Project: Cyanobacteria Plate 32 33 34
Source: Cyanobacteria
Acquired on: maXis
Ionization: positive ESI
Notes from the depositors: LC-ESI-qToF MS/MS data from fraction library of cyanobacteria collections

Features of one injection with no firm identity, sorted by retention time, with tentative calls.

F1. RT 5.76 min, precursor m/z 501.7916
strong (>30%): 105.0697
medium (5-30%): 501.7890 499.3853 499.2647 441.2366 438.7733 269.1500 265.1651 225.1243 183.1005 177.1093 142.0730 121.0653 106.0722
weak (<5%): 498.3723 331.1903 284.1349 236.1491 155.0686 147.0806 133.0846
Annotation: Fragments with one fitting formula: 121.0653 C8H9O+, 105.0697 C8H9+.

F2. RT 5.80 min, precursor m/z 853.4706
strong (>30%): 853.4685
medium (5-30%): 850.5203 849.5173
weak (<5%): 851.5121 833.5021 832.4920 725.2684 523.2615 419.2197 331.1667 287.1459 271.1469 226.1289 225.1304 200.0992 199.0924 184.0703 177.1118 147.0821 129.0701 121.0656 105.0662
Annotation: Fragments with one fitting formula: 129.0701 C10H9+, 121.0656 C8H9O+.

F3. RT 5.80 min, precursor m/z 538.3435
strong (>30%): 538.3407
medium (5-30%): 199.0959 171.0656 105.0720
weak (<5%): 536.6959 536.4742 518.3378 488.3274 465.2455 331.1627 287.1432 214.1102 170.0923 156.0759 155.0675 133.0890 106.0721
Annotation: Best ion formula, uncertain: C28H50NaO8+. What was isolated is the M+1 isotope of that ion.
